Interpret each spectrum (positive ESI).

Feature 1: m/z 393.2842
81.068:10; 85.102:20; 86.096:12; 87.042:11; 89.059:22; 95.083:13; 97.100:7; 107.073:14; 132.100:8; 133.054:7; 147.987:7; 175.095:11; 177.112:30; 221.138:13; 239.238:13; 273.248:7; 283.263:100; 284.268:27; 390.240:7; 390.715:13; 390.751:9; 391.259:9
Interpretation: By mass alone: 97.100 C7H13+, 89.059 C4H9O2+, 87.042 C4H7O2+, 86.096 C5H12N+. Commonly read as 89.059 (polyethylene glycol unit), though other structures fit. Formula: undetermined. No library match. Elutes at 7.4 min.

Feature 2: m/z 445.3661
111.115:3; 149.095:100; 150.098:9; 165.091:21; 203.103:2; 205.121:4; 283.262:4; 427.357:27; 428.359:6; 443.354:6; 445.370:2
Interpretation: Ion C29H49O3+, likely [M+H]+ of C29H48O3; structure open. Elutes at 7.5 min.
Annotated peaks: 149.095 = C10H13O+ | 165.091 = C10H13O2+

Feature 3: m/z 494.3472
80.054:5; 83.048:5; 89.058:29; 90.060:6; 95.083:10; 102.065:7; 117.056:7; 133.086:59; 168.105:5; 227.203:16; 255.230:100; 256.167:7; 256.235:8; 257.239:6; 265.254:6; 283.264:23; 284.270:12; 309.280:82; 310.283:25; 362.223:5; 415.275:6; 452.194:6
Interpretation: Best ion formula, uncertain: C28H48NO6+. Elutes at 7.5 min.

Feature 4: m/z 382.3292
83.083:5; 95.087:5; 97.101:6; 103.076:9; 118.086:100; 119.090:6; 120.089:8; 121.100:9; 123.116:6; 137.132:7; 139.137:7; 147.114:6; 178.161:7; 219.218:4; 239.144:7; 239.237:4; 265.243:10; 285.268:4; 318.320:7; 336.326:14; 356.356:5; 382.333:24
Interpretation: Tentatively the lipid FA 18:1 amide of valine (C23H43NO3, [M+H]+). Elutes at 7.5 min.
Annotated peaks: 97.101 = C7H13+ | 118.086 = C5H12NO2+ | 121.100 = C9H13+ | 123.116 = C9H15+ | 137.132 = C10H17+ | 382.333 = C23H44NO3+ precursor

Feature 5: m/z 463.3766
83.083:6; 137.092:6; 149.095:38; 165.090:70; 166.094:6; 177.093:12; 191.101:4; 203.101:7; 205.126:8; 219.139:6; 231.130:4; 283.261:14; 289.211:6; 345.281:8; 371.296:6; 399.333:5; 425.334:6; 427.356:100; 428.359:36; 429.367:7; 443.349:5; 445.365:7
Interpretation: [M+H]+ of C29H50O4; a weak lead is Cc1c(C)c2c(c(C)c1O)CCC(C)(CCCC(C)CCCC(C)(O)CCCC(C)(C)O)O2 or something close to it. Elutes at 7.5 min.
Annotated peaks: 149.095 = C10H13O+ | 165.090 = C10H13O2+ | 283.261 = C18H35O2+ | 427.356 = C29H47O2+ | 445.365 = C29H49O3+
Possible structures for C29H50O4 [M+H]+ (probability): 0.37 Cc1c(C)c2c(c(C)c1O)CCC(C)(CCCC(C)CCCC(C)(O)CCCC(C)(C)O)O2 | 0.10 CC1=C(C)C(=O)C(CCC(C)(O)CCCC(C)CCCC(C)CCCC(C)(C)O)=C(C)C1=O | 0.09 Cc1c(C)c2c(c(C)c1O)CCC(C)(CCCC(C)CC(O)CC(C)CCCC(C)(C)O)O2 | 0.04 Cc1c(C)c2c(c(C)c1O)CC(O)C(C)(CCCC(C)CCCC(C)CCCC(C)CO)O2 (in silico) | 0.40 not listed

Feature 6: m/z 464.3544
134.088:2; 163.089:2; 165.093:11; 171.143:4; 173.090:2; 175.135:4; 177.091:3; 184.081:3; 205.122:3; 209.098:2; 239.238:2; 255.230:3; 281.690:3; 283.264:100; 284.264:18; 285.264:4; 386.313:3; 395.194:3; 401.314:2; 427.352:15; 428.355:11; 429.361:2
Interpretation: Best ion formula, uncertain: C24H50NO7+. This scan alone may not settle the call. Elutes at 7.5 min.

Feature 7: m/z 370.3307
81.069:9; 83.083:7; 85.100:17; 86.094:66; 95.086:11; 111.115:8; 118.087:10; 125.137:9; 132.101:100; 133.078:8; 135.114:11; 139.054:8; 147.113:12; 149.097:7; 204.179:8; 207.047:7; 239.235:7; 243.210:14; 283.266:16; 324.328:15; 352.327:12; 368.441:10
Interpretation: Ion formula C22H44NO3+; adduct and structure open. This scan alone may not settle the call. Elutes at 7.5 min.

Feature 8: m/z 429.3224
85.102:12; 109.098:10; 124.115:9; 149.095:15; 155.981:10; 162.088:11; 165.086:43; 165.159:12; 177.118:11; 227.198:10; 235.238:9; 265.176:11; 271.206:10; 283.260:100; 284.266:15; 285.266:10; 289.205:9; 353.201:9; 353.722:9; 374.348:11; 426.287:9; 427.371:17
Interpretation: Formula: undetermined. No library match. Elutes at 7.5 min.

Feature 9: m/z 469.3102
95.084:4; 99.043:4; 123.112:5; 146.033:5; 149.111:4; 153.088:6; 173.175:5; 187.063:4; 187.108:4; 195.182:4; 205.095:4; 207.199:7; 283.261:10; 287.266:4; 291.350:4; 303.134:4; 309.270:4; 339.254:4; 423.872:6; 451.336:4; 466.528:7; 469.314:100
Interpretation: By mass alone: 173.175 C8H21N4+. Formula: undetermined. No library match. Elutes at 7.5 min.

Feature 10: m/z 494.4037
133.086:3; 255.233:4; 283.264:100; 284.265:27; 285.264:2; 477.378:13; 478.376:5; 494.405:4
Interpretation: Ion formula C26H56NO7+; adduct and structure open. Much of the strong signal is not assigned to this ion. Elutes at 7.6 min.

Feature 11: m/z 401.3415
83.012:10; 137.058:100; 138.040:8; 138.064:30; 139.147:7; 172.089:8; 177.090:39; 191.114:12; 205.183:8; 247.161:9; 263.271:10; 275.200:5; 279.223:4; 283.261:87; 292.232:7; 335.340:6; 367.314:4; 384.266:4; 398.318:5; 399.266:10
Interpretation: Best ion formula, uncertain: C27H45O2+. This scan alone may not settle the call. Elutes at 7.6 min.
Annotated peaks: 83.012 = C4H3O2+ | 137.058 = C8H9O2+ | 139.147 = C10H19+ | 177.090 = C11H13O2+ | 263.271 = C19H35+ | 283.261 = C18H35O2+
Possible structures for C27H44O2 [M+H]+ (probability): 0.15 2,8-dimethyl-2-(4,8,12-trimethyltridecyl)chromen-6-ol, Cc1cc(O)cc2c1OC(C)(CCCC(C)CCCC(C)CCCC(C)C)C=C2 | 0.10 CC(=CCCC(C)CCCC1(C)CCc2cc(O)cc(C)c2O1)CCCC(C)C | 0.10 CC(=CCCC1(C)CCc2cc(O)cc(C)c2O1)CCCC(C)CCCC(C)C | 0.06 CC(C)=CCCC(C)CCCC(C)CCCC1(C)CCc2cc(O)cc(C)c2O1 | 0.05 Cc1cc(O)cc2c1OC(C)(C=CCC(C)CCCC(C)CCCC(C)C)CC2 | 0.54 not listed

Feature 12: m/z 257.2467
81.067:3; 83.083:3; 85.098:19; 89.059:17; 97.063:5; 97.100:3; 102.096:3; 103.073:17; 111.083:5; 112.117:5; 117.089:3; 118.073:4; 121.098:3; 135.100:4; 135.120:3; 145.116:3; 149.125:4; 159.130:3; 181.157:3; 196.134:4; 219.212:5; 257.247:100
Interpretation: Ion formula C16H33O2+; adduct and structure open. Elutes at 7.6 min.

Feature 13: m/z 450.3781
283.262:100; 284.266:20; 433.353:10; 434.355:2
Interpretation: Ion formula C24H52NO6+; adduct and structure open. Much of the strong signal is not assigned to this ion. Elutes at 7.6 min.

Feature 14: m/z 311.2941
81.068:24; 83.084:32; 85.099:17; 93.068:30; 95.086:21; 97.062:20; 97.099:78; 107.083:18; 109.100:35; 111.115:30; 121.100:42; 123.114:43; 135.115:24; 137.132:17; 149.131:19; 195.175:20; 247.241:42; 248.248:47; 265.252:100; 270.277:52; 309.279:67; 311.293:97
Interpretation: Ion formula C20H39O2+; adduct and structure open. Elutes at 7.6 min.

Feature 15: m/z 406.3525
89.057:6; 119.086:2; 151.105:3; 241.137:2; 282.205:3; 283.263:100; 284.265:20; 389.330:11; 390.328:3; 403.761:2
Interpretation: Ion formula C22H48NO5+; adduct and structure open. This scan alone may not settle the call. Much of the strong signal is not assigned to this ion. Elutes at 7.6 min.

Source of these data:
Source: Homo sapiens
Mass spectrometer: maXis impact HD
Material: stool (fecal swab)
Method: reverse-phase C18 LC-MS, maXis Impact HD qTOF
Extract: 90% ethanol-water
Title: American Gut Phase 1 - Metabolomics
